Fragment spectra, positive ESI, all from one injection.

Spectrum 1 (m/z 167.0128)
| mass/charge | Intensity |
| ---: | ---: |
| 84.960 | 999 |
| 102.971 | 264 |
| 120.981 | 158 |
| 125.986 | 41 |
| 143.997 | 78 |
Likely inorganic or metal-containing ion. RT = 7.5 min

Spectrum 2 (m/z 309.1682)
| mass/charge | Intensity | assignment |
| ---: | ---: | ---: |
| 95.086 | 59 | C7H11+ |
| 97.065 | 90 | C6H9O+ |
| 107.086 | 51 | C8H11+ |
| 109.065 | 69 | C7H9O+ |
| 109.102 | 64 | C8H13+ |
| 111.081 | 64 | C7H11O+ |
| 113.060 | 53 | C6H9O2+ |
| 119.086 | 53 | C9H11+ |
| 121.101 | 89 |  |
| 123.042 | 91 | C5H8NaO2+ |
| 123.081 | 282 |  |
| 135.080 | 48 | C9H11O+ |
| 137.096 | 68 |  |
| 149.096 | 67 | C10H13O+ |
| 151.075 | 52 | C9H11O2+ |
| 153.054 | 63 | C8H9O3+ |
| 165.091 | 60 | C10H13O2+ |
| 167.107 | 89 | C10H15O2+ |
| 169.047 | 160 | C6H10NaO4+ |
| 169.086 | 65 | C9H13O3+ |
| 179.106 | 70 | C11H15O2+ |
| 181.084 | 84 | C8H14NaO3+ |
| 191.107 | 49 | C12H15O2+ |
| 193.084 | 115 | C9H14NaO3+ |
| 207.100 | 130 | C10H16NaO3+ |
| 209.117 | 50 | C12H17O3+ |
| 225.112 | 67 | C12H17O4+ loss of C3H9NaO |
| 233.117 | 47 |  |
| 245.154 | 71 |  |
| 249.111 | 59 | C12H18NaO4+ loss of C3H8O |
| 249.147 | 88 | C13H22NaO3+ loss of C2H4O2 |
| 251.127 | 100 | C12H20NaO4+ loss of C3H6O |
| 263.164 | 61 |  |
| 273.149 | 94 |  |
| 291.159 | 129 | C15H24NaO4+ loss of H2O |
| 309.168 | 999 | precursor |
Best ion formula, uncertain: C15H26NaO5+. RT = 7.6 min

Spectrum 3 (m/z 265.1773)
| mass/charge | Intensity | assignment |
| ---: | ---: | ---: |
| 93.071 | 20 |  |
| 95.086 | 26 |  |
| 97.065 | 17 |  |
| 107.086 | 21 |  |
| 109.065 | 31 | C7H9O+ |
| 109.102 | 17 |  |
| 111.044 | 18 |  |
| 111.081 | 26 |  |
| 113.060 | 21 |  |
| 121.102 | 20 |  |
| 123.081 | 68 |  |
| 137.096 | 19 |  |
| 149.096 | 17 |  |
| 149.133 | 17 |  |
| 153.091 | 17 |  |
| 159.117 | 21 |  |
| 161.096 | 16 |  |
| 163.111 | 27 |  |
| 177.127 | 18 |  |
| 187.112 | 17 |  |
| 205.122 | 21 |  |
| 207.104 | 18 |  |
| 207.136 | 741 | C11H20NaO2+ loss of C3H6O |
| 219.138 | 31 |  |
| 220.178 | 24 |  |
| 247.132 | 37 |  |
| 247.169 | 18 |  |
| 265.178 | 999 | precursor |
Best ion formula, uncertain: C14H26NaO3+. RT = 7.4 min

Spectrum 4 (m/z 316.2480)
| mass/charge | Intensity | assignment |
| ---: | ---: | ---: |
| 95.086 | 437 | C7H11+ |
| 97.065 | 819 | C6H9O+ |
| 99.044 | 763 | C5H7O2+ |
| 99.081 | 413 | C6H11O+ |
| 101.060 | 267 | C5H9O2+ |
| 107.086 | 288 | C8H11+ |
| 109.065 | 511 | C7H9O+ |
| 109.102 | 478 | C8H13+ |
| 111.044 | 422 | C6H7O2+ |
| 111.081 | 445 | C7H11O+ |
| 113.060 | 502 | C6H9O2+ |
| 115.075 | 269 | C6H11O2+ |
| 119.086 | 222 | C9H11+ |
| 121.102 | 422 |  |
| 123.081 | 999 |  |
| 127.075 | 570 | C7H11O2+ |
| 137.096 | 259 |  |
| 153.091 | 281 | C9H13O2+ |
| 155.106 | 384 | C9H15O2+ |
| 157.086 | 241 | C8H13O3+ |
| 163.112 | 213 | C11H15O+ |
| 165.092 | 274 | C10H13O2+ |
| 169.086 | 570 | C9H13O3+ |
| 179.106 | 264 |  |
| 195.138 | 349 |  |
| 213.149 | 245 | C12H21O3+ |
| 221.154 | 231 | C14H21O2+ loss of C3H13NO2 |
| 225.112 | 596 |  |
| 235.169 | 395 | C15H23O2+ loss of C2H11NO2 |
| 253.179 | 284 |  |
| 263.164 | 407 |  |
| 275.125 | 257 |  |
| 281.139 | 369 |  |
| 281.175 | 616 |  |
| 299.149 | 414 |  |
| 316.249 | 406 | precursor |
C17H34NO4+; most likely C17H30O4 as [M+NH4]+. No structure assigned. RT = 7.6 min

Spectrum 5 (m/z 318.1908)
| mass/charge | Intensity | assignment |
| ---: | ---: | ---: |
| 97.065 | 236 | C6H9O+ |
| 99.044 | 999 | C5H7O2+ |
| 99.081 | 44 | C6H11O+ |
| 111.081 | 35 |  |
| 115.076 | 100 | C6H11O2+ |
| 123.081 | 40 |  |
| 125.060 | 33 |  |
| 157.086 | 255 | C8H13O3+ |
| 185.081 | 38 |  |
C15H28NO6+; most likely C15H24O6 as [M+NH4]+. No structure assigned. RT = 7.6 min

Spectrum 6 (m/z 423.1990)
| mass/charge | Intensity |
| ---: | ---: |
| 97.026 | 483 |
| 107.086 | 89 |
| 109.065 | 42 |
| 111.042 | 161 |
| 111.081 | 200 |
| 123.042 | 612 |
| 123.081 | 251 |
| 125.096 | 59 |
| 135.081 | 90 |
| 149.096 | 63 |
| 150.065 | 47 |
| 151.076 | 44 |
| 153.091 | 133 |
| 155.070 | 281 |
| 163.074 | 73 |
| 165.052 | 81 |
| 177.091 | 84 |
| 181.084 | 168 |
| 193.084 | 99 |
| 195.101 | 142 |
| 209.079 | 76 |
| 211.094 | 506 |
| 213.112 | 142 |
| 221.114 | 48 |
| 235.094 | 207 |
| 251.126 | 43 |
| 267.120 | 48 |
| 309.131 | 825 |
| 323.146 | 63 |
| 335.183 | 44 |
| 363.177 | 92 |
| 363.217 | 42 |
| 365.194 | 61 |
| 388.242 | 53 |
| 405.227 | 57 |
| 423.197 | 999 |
Small ions: 135.081 C9H11O+, 125.096 C8H13O+, 111.081 C7H11O+, 109.065 C7H9O+, 107.086 C8H11+. RT = 7.5 min

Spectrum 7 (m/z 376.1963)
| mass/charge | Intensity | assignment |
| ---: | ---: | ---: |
| 81.070 | 131 | C6H9+ |
| 83.086 | 999 | C6H11+ |
| 85.065 | 173 | C5H9O+ |
| 93.070 | 111 | C7H9+ |
| 95.086 | 181 | C7H11+ |
| 97.065 | 500 | C6H9O+ |
| 99.045 | 553 | C5H7O2+ |
| 99.081 | 168 | C6H11O+ |
| 107.086 | 114 | C8H11+ |
| 109.065 | 164 | C7H9O+ |
| 109.102 | 131 | C8H13+ |
| 111.081 | 317 | C7H11O+ |
| 113.060 | 173 | C6H9O2+ |
| 115.039 | 110 | C5H7O3+ |
| 115.076 | 185 | C6H11O2+ |
| 121.101 | 114 |  |
| 123.081 | 280 |  |
| 125.060 | 309 | C7H9O2+ |
| 127.075 | 441 | C7H11O2+ |
| 129.091 | 165 | C7H13O2+ |
| 139.075 | 223 | C8H11O2+ |
| 141.091 | 115 | C8H13O2+ |
| 153.091 | 223 | C9H13O2+ |
| 157.087 | 198 | C8H13O3+ |
| 163.075 | 114 | C10H11O2+ |
| 167.107 | 194 | C10H15O2+ |
| 169.086 | 186 | C9H13O3+ |
| 171.102 | 125 | C9H15O3+ |
| 181.049 | 217 | C9H9O4+ |
| 183.029 | 284 | C8H7O5+ |
| 183.138 | 128 | C11H19O2+ |
| 193.013 | 140 | C9H5O5+ |
| 211.024 | 125 |  |
| 262.056 | 226 | C9H12NO8+ |
| 335.162 | 381 |  |
| 376.194 | 339 | precursor |
Best ion formula, uncertain: C17H30NO8+. This ion alone may not settle the call. RT = 7.6 min

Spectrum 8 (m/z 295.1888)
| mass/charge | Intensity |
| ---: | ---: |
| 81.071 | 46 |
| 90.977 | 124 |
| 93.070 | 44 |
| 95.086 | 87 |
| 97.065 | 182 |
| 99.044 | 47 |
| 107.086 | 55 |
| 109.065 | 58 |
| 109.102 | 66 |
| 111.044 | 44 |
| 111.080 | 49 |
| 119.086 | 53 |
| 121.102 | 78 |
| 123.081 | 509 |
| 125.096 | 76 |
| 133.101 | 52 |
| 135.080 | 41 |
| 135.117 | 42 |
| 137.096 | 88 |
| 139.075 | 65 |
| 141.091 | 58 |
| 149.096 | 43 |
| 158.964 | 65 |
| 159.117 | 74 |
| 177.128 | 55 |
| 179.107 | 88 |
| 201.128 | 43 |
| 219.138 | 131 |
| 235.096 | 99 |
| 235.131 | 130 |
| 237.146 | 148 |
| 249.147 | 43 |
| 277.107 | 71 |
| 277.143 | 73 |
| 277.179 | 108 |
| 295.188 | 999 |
Mass differences fit H2O to 277.179. Small ions: 159.117 C12H15+, 141.091 C8H13O2+, 135.117 C10H15+, 135.080 C9H11O+, 133.101 C10H13+, 125.096 C8H13O+, 119.086 C9H11+, 111.080 C7H11O+, 111.044 C6H7O2+, 109.102 C8H13+, 109.065 C7H9O+, 107.086 C8H11+, 99.044 C5H7O2+, 97.065 C6H9O+, 95.086 C7H11+, 93.070 C7H9+, 81.071 C6H9+. RT = 7.5 min

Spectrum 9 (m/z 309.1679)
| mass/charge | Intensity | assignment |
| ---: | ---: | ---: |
| 93.070 | 49 | C7H9+ |
| 95.086 | 53 | C7H11+ |
| 97.065 | 87 | C6H9O+ |
| 107.086 | 49 | C8H11+ |
| 109.065 | 74 | C7H9O+ |
| 109.102 | 43 | C8H13+ |
| 111.081 | 114 | C7H11O+ |
| 119.086 | 51 | C9H11+ |
| 121.101 | 81 |  |
| 123.042 | 74 | C5H8NaO2+ |
| 123.081 | 297 |  |
| 133.101 | 60 | C10H13+ |
| 135.080 | 49 | C9H11O+ |
| 137.060 | 39 | C8H9O2+ |
| 137.096 | 72 |  |
| 139.075 | 68 | C8H11O2+ |
| 149.096 | 46 | C10H13O+ |
| 153.091 | 44 | C9H13O2+ |
| 163.112 | 42 | C11H15O+ |
| 165.091 | 55 | C10H13O2+ |
| 175.111 | 50 |  |
| 179.068 | 73 | C8H12NaO3+ |
| 179.106 | 57 |  |
| 181.084 | 116 | C8H14NaO3+ |
| 191.106 | 55 |  |
| 193.084 | 91 | C9H14NaO3+ |
| 193.122 | 55 |  |
| 207.101 | 61 | C12H15O3+ |
| 235.094 | 61 | C11H16NaO4+ loss of C4H10O |
| 235.130 | 156 | C12H20NaO3+ loss of C3H6O2 |
| 249.110 | 102 | C12H18NaO4+ loss of C3H8O |
| 249.147 | 139 | C13H22NaO3+ loss of C2H4O2 |
| 251.127 | 97 |  |
| 263.165 | 48 |  |
| 291.159 | 80 | C15H24NaO4+ loss of H2O |
| 309.168 | 999 | precursor |
C15H26NaO5+; most likely C15H26O5 as [M+Na]+. No structure assigned. This scan alone may not settle the call. RT = 7.4 min

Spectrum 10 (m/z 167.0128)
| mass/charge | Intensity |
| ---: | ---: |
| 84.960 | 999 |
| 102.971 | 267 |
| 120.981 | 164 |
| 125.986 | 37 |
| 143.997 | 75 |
Likely inorganic or metal-containing ion. RT = 7.4 min

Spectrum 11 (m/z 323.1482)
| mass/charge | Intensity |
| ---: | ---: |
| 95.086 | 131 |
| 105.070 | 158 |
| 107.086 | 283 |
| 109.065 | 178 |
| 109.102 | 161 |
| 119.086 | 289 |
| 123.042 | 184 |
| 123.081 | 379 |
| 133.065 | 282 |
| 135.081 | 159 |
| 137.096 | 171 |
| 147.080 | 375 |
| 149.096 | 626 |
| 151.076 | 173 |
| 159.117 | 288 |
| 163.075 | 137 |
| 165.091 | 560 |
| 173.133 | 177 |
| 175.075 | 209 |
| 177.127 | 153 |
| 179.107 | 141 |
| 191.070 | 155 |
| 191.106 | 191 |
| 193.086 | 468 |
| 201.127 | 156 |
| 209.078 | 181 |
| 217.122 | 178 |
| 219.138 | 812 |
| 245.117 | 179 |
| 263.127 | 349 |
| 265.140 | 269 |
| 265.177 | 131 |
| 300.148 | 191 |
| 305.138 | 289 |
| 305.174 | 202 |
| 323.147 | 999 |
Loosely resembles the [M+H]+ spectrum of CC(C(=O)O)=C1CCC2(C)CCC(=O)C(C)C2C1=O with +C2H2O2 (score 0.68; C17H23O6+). Mass differences fit H2O to 305.138, C5H8O4 to 191.106. Small ions: 173.133 C13H17+, 159.117 C12H15+, 135.081 C9H11O+, 119.086 C9H11+, 109.102 C8H13+, 109.065 C7H9O+, 107.086 C8H11+, 105.070 C8H9+, 95.086 C7H11+. RT = 7.5 min

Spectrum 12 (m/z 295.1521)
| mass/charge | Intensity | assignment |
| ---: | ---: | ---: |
| 81.071 | 64 | C6H9+ |
| 90.977 | 227 |  |
| 95.086 | 142 | C7H11+ |
| 97.065 | 366 | C6H9O+ |
| 99.045 | 74 | C5H7O2+ |
| 99.081 | 77 | C6H11O+ |
| 107.086 | 84 | C8H11+ |
| 109.065 | 77 | C7H9O+ |
| 109.101 | 145 | C8H13+ |
| 119.086 | 84 | C9H11+ |
| 121.101 | 108 |  |
| 123.081 | 614 |  |
| 125.096 | 160 | C8H13O+ |
| 133.101 | 62 | C10H13+ |
| 137.096 | 135 |  |
| 139.074 | 162 | C6H12NaO2+ |
| 141.091 | 125 | C8H13O2+ |
| 151.076 | 70 | C9H11O2+ |
| 158.964 | 103 |  |
| 159.117 | 88 | C12H15+ |
| 163.111 | 61 | C11H15O+ |
| 177.127 | 77 | C12H17O+ |
| 179.107 | 117 | C11H15O2+ |
| 195.101 | 62 | C9H16NaO3+ |
| 219.138 | 69 |  |
| 221.117 | 60 | C13H17O3+ loss of CH7NaO2 |
| 235.096 | 382 |  |
| 235.131 | 225 | C12H20NaO3+ loss of C2H4O2 |
| 237.111 | 84 | C11H18NaO4+ loss of C3H6O |
| 237.146 | 623 | C12H22NaO3+ loss of C2H2O2 |
| 249.112 | 64 | C12H18NaO4+ loss of C2H6O |
| 249.147 | 66 | C13H22NaO3+ loss of CH2O2 |
| 277.107 | 332 |  |
| 277.142 | 133 | C14H22NaO4+ loss of H2O |
| 277.178 | 208 |  |
| 295.152 | 999 | precursor |
Best ion formula, uncertain: C14H24NaO5+. This ion alone may not settle the call. RT = 7.4 min

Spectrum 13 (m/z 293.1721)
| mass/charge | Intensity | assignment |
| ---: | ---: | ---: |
| 97.065 | 6 |  |
| 109.065 | 5 |  |
| 111.006 | 25 | C3H4NaO3+ |
| 123.081 | 36 |  |
| 139.075 | 6 |  |
| 175.111 | 8 |  |
| 177.091 | 6 |  |
| 191.106 | 6 |  |
| 205.156 | 260 | C12H22NaO+ loss of C3H4O3 |
| 217.123 | 6 |  |
| 219.101 | 5 |  |
| 231.172 | 102 | C14H24NaO+ loss of CH2O3 |
| 233.115 | 9 |  |
| 233.153 | 5 |  |
| 235.132 | 8 |  |
| 237.111 | 8 |  |
| 247.167 | 65 | C14H24NaO2+ loss of CH2O2 |
| 265.181 | 6 |  |
| 275.162 | 221 |  |
| 293.172 | 999 | precursor |
C15H26NaO4+; most likely C15H26O4 as [M+Na]+. No structure assigned. RT = 7.6 min

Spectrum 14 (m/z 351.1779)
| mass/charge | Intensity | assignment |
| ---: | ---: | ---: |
| 90.977 | 39 |  |
| 93.070 | 28 | C7H9+ |
| 95.086 | 31 | C7H11+ |
| 97.065 | 36 | C6H9O+ |
| 101.060 | 67 | C5H9O2+ |
| 107.086 | 25 | C8H11+ |
| 109.065 | 22 | C7H9O+ |
| 109.102 | 26 | C8H13+ |
| 121.101 | 32 |  |
| 123.042 | 73 | C5H8NaO2+ |
| 123.081 | 113 |  |
| 139.075 | 25 | C8H11O2+ |
| 153.091 | 29 | C9H13O2+ |
| 179.068 | 37 | C8H12NaO3+ |
| 179.106 | 37 | C9H16NaO2+ |
| 181.084 | 49 | C8H14NaO3+ |
| 193.084 | 24 | C9H14NaO3+ |
| 195.100 | 33 | C9H16NaO3+ |
| 207.135 | 53 | C11H20NaO2+ |
| 221.078 | 23 | C10H14NaO4+ |
| 223.094 | 32 | C10H16NaO4+ |
| 233.115 | 33 | C12H18NaO3+ |
| 251.126 | 29 | C12H20NaO4+ |
| 259.170 | 91 | C17H23O2+ loss of H5NaO4 |
| 263.198 | 34 |  |
| 270.989 | 21 |  |
| 277.141 | 30 | C14H22NaO4+ loss of C3H6O2 |
| 287.163 | 21 | C16H24NaO3+ loss of CH2O2 + H2O |
| 291.121 | 43 | C14H20NaO5+ loss of C3H8O |
| 291.157 | 140 | C15H24NaO4+ loss of C2H4O2 |
| 293.137 | 56 | C14H22NaO5+ loss of C3H6O |
| 293.173 | 53 | C15H26NaO4+ loss of C2H2O2 |
| 315.159 | 22 |  |
| 315.195 | 22 |  |
| 333.171 | 50 |  |
| 351.177 | 999 | precursor |
Best ion formula, uncertain: C17H28NaO6+. RT = 7.3 min

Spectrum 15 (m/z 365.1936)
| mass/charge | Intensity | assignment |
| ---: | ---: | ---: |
| 97.065 | 29 | C6H9O+ |
| 99.045 | 16 | C5H7O2+ |
| 107.086 | 18 | C8H11+ |
| 109.065 | 20 | C7H9O+ |
| 109.101 | 13 | C8H13+ |
| 123.042 | 35 | C5H8NaO2+ |
| 123.081 | 65 |  |
| 125.060 | 15 | C7H9O2+ |
| 137.059 | 16 |  |
| 155.107 | 13 | C9H15O2+ |
| 163.073 | 41 | C8H12NaO2+ |
| 177.090 | 13 |  |
| 179.105 | 15 | C9H16NaO2+ |
| 191.068 | 15 | C9H12NaO3+ |
| 193.084 | 55 | C9H14NaO3+ |
| 195.100 | 15 | C9H16NaO3+ |
| 201.125 | 17 | C12H18NaO+ |
| 203.105 | 18 | C11H16NaO2+ |
| 209.079 | 48 | C9H14NaO4+ |
| 219.135 | 45 | C12H20NaO2+ |
| 221.116 | 14 | C11H18NaO3+ |
| 251.090 | 21 | C11H16NaO5+ |
| 259.167 | 30 | C15H24NaO2+ |
| 261.146 | 13 | C14H22NaO3+ |
| 265.106 | 20 | C12H18NaO5+ |
| 265.141 | 17 | C13H22NaO4+ |
| 277.178 | 134 | C15H26NaO3+ loss of C3H4O3 |
| 289.142 | 27 | C15H22NaO4+ loss of C3H8O2 |
| 303.193 | 17 | C17H28NaO3+ loss of CH2O3 |
| 305.136 | 43 |  |
| 305.173 | 48 | C16H26NaO4+ loss of C2H4O2 |
| 307.151 | 135 |  |
| 319.188 | 16 | C17H28NaO4+ loss of CH2O2 |
| 329.173 | 26 |  |
| 347.184 | 68 | C18H28NaO5+ loss of H2O |
| 365.194 | 999 | precursor |
C18H30NaO6+; most likely C18H30O6 as [M+Na]+. No structure assigned. RT = 7.4 min

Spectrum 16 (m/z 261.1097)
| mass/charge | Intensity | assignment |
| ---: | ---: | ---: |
| 81.070 | 17 | C6H9+ |
| 91.055 | 17 | C7H7+ |
| 93.070 | 82 | C7H9+ |
| 95.049 | 12 |  |
| 95.086 | 15 | C7H11+ |
| 97.102 | 9 |  |
| 105.070 | 16 | C8H9+ |
| 107.086 | 19 | C8H11+ |
| 109.101 | 11 |  |
| 119.086 | 29 | C9H11+ |
| 121.065 | 77 | C8H9O+ |
| 121.101 | 114 |  |
| 122.073 | 42 | C8H10O+• |
| 123.081 | 55 |  |
| 123.117 | 12 |  |
| 124.120 | 12 |  |
| 125.096 | 21 | C8H13O+ |
| 135.081 | 25 | C9H11O+ |
| 139.074 | 12 |  |
| 145.101 | 42 | C11H13+ |
| 158.980 | 18 |  |
| 163.075 | 17 | C10H11O2+ loss of C3H7NaO2 |
| 163.112 | 33 | C11H15O+ loss of C2H3NaO3 |
| 172.996 | 20 |  |
| 180.146 | 17 |  |
| 181.086 | 29 | C10H13O3+ loss of C3H5NaO |
| 199.012 | 10 |  |
| 200.991 | 316 |  |
| 201.091 | 13 | C13H13O2+ loss of H5NaO2 |
| 203.107 | 11 |  |
| 215.006 | 13 |  |
| 219.138 | 17 |  |
| 243.000 | 11 |  |
| 243.139 | 11 |  |
| 244.162 | 16 |  |
| 261.110 | 999 | precursor |
Best ion formula, uncertain: C13H18NaO4+. This ion alone may not settle the call. RT = 7.4 min

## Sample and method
Acquired on: Q Exactive
Sample metadata: method: positive mode; run type: blank
Project: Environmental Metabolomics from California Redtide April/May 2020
